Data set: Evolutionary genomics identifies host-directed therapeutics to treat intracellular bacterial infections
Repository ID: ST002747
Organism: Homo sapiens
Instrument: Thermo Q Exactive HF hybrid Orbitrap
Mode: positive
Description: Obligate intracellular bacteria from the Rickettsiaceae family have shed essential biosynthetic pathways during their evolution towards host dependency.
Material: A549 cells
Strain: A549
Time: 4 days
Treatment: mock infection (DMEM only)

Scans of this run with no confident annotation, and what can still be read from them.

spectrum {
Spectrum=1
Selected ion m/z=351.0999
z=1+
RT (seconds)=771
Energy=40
101.0608 (100) <C5H9O2+>
301.7905 (94)
113.0606 (45) <C6H9O2+>
111.9566 (42)
253.8701 (41)
322.2155 (41)
}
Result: [M+K]+ of C19H20O4; a weak lead is Benzyl butyl phthalate, CCCCOC(=O)c1ccccc1C(=O)OCc1ccccc1 or something close to it. This ion alone may not settle the call.

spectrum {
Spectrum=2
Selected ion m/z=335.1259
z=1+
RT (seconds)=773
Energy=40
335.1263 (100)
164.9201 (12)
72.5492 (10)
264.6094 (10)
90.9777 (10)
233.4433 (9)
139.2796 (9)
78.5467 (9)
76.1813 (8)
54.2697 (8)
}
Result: Composition C19H20NaO4+; not identified further. This ion alone may not settle the call.

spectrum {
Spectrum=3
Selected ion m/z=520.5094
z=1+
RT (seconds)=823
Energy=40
520.5107 (100) <C34H66NO2+ precursor>
502.5012 (67) <C34H64NO+ (loss of H2O)>
264.2682 (57)
280.2638 (38)
301.7950 (35)
55.0552 (22) <C4H7+>
81.0709 (20) <C6H9+>
69.0707 (19) <C5H9+>
67.0551 (18) <C5H7+>
57.0709 (17) <C4H9+>
79.0555 (15) <C6H7+>
95.0863 (14) <C7H11+>
93.0707 (14) <C7H9+>
282.2783 (13)
82.0664 (12) <C5H8N+>
161.8582 (11)
212.8444 (10)
266.1240 (10)
}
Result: A weak lead: Cer 34:1;O2, C34H67NO3, [M+H-H2O]+.
